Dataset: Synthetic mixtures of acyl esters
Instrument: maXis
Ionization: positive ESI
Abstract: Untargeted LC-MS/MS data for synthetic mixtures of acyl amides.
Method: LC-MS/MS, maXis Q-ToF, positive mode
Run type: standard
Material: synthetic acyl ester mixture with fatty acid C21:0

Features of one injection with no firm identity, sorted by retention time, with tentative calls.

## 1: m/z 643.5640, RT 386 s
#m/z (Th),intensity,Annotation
195.0998,2,C9H16NaO3+
223.0962,3,
251.0862,2,
305.2405,3,
361.3076,11,C22H42NaO2+
362.3165,4,
367.1800,3,
489.3447,3,
641.5704,3,
643.5641,100,C40H76NaO4+ precursor
Tentative composition C40H76NaO4+.

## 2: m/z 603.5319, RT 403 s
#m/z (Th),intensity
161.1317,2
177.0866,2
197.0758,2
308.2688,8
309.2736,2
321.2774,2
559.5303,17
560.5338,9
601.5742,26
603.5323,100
Reads as inorganic or metal-containing ion.

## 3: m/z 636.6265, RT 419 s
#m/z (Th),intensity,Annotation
295.1474,5,
322.3121,10,
323.3112,6,
324.3249,100,C21H42NO+
325.3320,18,
340.3137,5,
342.3315,11,
633.4528,25,
634.4545,19,
Likely formula C41H81NO3 ([M+H]+, ion C41H82NO3+).

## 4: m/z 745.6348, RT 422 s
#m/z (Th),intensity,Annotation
575.5008,17,C37H67O4+
576.5121,6,C37H68O4+•
589.5133,10,
590.5166,4,
743.5831,5,
745.6331,100,C47H85O6+ precursor
Likely formula C47H84O6 ([M+H]+, ion C47H85O6+).

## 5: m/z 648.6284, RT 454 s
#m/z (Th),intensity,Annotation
179.0981,3,
329.1530,4,
336.3248,100,C22H42NO+
337.3293,24,
338.3417,11,C22H44NO+
352.3593,5,
366.3766,5,
645.5752,4,
Likely formula C42H81NO3 ([M+H]+, ion C42H82NO3+).

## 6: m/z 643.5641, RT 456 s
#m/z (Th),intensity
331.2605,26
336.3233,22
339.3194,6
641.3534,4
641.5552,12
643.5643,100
Tentative composition C40H76NaO4+.

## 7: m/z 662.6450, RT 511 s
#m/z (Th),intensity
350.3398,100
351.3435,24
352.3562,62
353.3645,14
Formula candidates: C43H84NO3+, score 0.82. The first would be C43H83NO3 as [M+H]+. Under C43H84NO3+: assigned ions: 352.3562 C23H46NO+, 350.3398 C23H44NO+. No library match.

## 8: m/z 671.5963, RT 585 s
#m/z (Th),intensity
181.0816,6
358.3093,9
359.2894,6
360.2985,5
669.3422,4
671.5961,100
Tentative composition C42H80NaO4+. Another ion of the same compound would help confirm this.

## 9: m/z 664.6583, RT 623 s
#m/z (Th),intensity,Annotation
311.3094,3,
352.3568,100,C23H46NO+
353.3615,32,
354.3588,3,
661.6036,17,
Tentatively the lipid Cer 43:1;O2 (C43H85NO3, [M+H]+).

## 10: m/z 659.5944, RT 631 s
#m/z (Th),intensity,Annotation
347.2898,11,C21H40NaO2+
348.2906,2,
352.3549,3,
617.5436,2,
618.5535,1,
659.5958,100,C41H80NaO4+ precursor
Likely formula C41H80O4 ([M+Na]+, ion C41H80NaO4+). Another ion of the same compound would help confirm this.

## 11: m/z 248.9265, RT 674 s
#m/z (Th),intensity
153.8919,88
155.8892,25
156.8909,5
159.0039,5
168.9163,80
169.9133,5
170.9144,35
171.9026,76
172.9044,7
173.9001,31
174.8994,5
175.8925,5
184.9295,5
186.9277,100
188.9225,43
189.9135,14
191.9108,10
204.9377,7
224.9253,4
Reads as inorganic or metal-containing ion.
